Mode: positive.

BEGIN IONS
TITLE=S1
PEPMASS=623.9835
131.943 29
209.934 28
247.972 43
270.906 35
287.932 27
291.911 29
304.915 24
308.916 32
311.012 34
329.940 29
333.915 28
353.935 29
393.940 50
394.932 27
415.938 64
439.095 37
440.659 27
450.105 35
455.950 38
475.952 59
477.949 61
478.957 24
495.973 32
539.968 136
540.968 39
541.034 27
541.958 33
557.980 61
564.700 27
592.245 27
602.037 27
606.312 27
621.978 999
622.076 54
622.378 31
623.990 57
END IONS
Likely inorganic or metal-containing ion. Confidence 0.80. Elutes at 15.8 min.

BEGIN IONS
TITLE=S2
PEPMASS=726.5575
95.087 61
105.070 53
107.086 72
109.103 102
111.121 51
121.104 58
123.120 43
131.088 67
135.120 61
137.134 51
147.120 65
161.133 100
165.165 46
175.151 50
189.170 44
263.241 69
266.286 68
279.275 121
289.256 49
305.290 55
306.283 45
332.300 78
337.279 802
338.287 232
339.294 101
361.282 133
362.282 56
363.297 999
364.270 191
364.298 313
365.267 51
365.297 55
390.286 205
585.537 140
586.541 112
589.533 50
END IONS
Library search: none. No confident formula. Neutral losses: C2H8NO4P to 585.537. Fragments with one fitting formula: 161.133 C12H17+, 107.086 C8H11+, 105.070 C8H9+. Elutes at 12.7 min.

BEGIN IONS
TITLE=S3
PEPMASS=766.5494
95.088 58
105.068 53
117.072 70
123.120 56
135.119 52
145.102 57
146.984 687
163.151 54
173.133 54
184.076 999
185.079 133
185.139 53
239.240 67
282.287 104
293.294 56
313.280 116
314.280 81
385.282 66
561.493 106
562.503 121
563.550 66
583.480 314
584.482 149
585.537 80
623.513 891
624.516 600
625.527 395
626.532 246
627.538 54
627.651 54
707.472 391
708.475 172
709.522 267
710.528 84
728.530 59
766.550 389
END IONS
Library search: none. No confident formula. Neutral losses: C3H9N to 707.472, C2H8NO4P to 625.527. Fragments with one fitting formula: 173.133 C13H17+, 145.102 C11H13+. Elutes at 11.9 min.

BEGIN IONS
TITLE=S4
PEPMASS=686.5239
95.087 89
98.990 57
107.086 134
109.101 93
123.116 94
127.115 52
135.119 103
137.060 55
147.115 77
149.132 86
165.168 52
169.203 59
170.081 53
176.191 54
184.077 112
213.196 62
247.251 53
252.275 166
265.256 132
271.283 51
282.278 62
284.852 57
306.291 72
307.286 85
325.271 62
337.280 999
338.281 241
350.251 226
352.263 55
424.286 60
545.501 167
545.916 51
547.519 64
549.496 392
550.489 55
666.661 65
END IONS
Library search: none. No confident formula. Neutral losses: C2H8NO4P to 545.501. Fragments with one fitting formula: 149.132 C11H17+, 123.116 C9H15+, 109.101 C8H13+, 107.086 C8H11+. Elutes at 12.0 min.

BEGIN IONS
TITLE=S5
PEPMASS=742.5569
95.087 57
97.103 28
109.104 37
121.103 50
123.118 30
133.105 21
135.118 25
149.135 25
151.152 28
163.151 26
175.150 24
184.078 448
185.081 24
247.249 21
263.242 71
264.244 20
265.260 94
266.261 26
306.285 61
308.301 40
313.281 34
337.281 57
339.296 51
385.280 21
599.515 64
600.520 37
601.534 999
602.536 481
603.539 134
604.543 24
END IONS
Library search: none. No confident formula. Neutral losses: C2H8NO4P to 601.534. Fragments with one fitting formula: 95.087 C7H11+. Elutes at 12.2 min.

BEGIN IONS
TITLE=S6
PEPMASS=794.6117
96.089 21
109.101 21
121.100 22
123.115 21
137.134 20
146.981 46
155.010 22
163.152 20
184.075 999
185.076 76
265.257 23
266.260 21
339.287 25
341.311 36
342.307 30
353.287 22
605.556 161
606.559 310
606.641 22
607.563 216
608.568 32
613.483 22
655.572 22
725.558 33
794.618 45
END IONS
C46H85NO7P+; most likely C46H84NO7P as [M+H]+. No structure assigned. Confidence 0.80. Elutes at 10.9 min.
Peaks: m/z 607.563 C39H75O4+

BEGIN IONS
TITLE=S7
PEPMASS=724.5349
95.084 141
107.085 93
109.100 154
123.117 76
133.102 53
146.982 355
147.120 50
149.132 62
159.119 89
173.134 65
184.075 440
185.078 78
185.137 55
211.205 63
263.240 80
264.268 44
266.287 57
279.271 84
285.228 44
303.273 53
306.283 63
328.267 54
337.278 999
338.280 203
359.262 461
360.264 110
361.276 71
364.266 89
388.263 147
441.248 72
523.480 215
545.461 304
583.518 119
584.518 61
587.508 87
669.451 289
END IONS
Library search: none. No confident formula. Neutral losses: C2H8NO4P to 583.518. Fragments with one fitting formula: 149.132 C11H17+, 123.117 C9H15+, 107.085 C8H11+. Elutes at 11.9 min.

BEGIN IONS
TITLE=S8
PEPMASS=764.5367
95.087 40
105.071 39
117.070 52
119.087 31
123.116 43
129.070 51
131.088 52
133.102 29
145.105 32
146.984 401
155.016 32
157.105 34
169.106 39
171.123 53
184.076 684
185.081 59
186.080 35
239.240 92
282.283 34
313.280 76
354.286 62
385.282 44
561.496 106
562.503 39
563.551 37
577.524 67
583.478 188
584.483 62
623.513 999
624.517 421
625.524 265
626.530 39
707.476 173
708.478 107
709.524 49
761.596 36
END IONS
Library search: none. No confident formula. Neutral losses: C4H8 to 708.478, C2H8NO4P to 623.513. Fragments with one fitting formula: 129.070 C10H9+, 117.070 C9H9+. Elutes at 11.8 min.

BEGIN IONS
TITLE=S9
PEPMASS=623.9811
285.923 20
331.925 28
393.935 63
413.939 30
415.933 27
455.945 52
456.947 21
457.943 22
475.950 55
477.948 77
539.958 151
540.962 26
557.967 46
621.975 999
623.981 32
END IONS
Likely inorganic or metal-containing ion. Confidence 0.80. Elutes at 13.7 min.

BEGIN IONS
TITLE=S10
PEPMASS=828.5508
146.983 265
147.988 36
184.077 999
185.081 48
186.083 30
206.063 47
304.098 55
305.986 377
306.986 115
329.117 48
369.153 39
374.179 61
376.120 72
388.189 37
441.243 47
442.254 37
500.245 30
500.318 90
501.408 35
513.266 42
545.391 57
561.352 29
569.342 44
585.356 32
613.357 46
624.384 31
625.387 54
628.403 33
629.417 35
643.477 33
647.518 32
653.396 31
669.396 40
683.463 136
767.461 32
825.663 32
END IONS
Tentative composition C48H79NO8P+. Elutes at 11.2 min.

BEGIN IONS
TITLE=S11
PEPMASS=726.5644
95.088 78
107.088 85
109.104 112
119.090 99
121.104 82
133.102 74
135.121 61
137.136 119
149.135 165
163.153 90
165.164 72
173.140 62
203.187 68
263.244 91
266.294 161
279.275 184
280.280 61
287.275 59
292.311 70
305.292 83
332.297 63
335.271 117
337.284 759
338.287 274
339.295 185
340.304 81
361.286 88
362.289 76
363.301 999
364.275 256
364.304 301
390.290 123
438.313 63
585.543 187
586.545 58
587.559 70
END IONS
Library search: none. No confident formula. Neutral losses: C2H8NO4P to 585.543. Fragments with one fitting formula: 165.164 C12H21+, 133.102 C10H13+. Elutes at 12.7 min.

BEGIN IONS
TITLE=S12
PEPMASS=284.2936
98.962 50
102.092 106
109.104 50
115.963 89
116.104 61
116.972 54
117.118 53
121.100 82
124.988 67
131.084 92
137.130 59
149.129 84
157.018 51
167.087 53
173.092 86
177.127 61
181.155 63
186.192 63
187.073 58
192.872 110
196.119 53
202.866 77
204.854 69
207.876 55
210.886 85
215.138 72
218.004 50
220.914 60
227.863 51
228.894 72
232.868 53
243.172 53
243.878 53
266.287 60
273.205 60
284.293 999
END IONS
Tentative composition C18H38NO+. Elutes at 9.2 min.

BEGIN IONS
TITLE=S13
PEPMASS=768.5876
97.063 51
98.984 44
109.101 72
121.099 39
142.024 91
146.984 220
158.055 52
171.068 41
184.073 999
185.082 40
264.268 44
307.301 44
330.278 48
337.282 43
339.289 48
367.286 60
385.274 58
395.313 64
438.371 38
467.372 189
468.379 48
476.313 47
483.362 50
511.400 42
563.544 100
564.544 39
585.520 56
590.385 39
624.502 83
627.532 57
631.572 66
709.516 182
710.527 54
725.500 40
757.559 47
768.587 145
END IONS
Probably PC O-36:4, C44H82NO7P, as [M+H]+. Confidence 0.74. Elutes at 11.6 min.
Peaks: m/z 98.984 H4O4P+ | m/z 109.101 C8H13+ | m/z 146.984 C4H4O4P+ | m/z 264.268 C18H34N+ | m/z 330.278 C22H36NO+ | m/z 339.289 C21H39O3+ | m/z 395.313 C24H43O4+ | m/z 468.379 C24H55NO5P+ | m/z 476.313 C24H47NO6P+ | m/z 483.362 C28H52O4P+ | m/z 585.520 C39H69O3+ | m/z 627.532 C41H71O4+ | m/z 709.516 C41H74O7P+ | m/z 768.587 precursor

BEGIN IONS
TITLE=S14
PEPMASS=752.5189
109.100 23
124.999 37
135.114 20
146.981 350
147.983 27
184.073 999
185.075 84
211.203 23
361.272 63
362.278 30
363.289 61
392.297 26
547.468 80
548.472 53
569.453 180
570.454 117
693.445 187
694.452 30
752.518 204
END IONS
Tentative composition C42H75NO8P+. Confidence 0.50. Elutes at 11.3 min.
Peaks: m/z 361.272 C23H37O3+ | m/z 363.289 C23H39O3+ | m/z 547.468 C35H63O4+ | m/z 693.445 C39H66O8P+ | m/z 752.518 precursor

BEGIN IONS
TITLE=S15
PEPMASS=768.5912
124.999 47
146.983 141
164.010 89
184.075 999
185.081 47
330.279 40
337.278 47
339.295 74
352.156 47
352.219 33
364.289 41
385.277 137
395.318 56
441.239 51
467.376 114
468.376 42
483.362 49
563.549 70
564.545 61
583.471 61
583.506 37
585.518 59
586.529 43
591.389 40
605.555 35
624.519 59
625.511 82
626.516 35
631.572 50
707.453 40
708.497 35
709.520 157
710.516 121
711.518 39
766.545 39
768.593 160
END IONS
Probably PC O-36:4, C44H82NO7P, as [M+H]+. Confidence 0.74. Elutes at 11.7 min.
Peaks: m/z 124.999 C2H6O4P+ | m/z 146.983 C4H4O4P+ | m/z 164.010 C4H7NO4P+ | m/z 441.239 C23H38O6P+ | m/z 483.362 C28H52O4P+ | m/z 563.549 C41H71+ | m/z 709.520 C41H74O7P+ | m/z 710.516 C40H73NO7P+ | m/z 768.593 precursor

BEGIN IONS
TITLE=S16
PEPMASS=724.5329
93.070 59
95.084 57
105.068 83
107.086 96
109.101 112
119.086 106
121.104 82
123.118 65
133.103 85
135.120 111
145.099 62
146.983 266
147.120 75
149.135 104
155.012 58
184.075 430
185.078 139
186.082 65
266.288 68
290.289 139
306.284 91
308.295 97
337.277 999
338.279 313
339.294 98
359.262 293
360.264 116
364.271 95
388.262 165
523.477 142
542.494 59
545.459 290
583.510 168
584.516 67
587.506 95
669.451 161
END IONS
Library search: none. No confident formula. Neutral losses: C2H8NO4P to 583.510. Fragments with one fitting formula: 119.086 C9H11+, 109.101 C8H13+, 107.086 C8H11+, 93.070 C7H9+. Elutes at 12.0 min.

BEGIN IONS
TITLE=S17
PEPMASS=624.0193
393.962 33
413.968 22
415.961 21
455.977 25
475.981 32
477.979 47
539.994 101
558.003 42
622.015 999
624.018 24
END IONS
Likely inorganic or metal-containing ion. Confidence 0.80. Elutes at 9.8 min.

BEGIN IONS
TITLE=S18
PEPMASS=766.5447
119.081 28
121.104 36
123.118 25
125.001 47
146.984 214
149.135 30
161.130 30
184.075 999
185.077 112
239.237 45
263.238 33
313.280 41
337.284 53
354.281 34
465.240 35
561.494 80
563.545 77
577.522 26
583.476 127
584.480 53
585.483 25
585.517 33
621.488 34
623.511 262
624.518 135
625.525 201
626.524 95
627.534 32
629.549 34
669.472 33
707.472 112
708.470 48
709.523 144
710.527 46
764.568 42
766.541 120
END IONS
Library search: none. No confident formula. Neutral losses: C3H9N to 707.472, C2H8NO4P to 625.525. Elutes at 11.9 min.

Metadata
Organism or sample type: Homo sapiens
Instrument: maXis
Material: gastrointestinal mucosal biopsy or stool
Method: organic extract, maXis
Study: Human dataset
Keywords: Human, Gastrointestinal tract
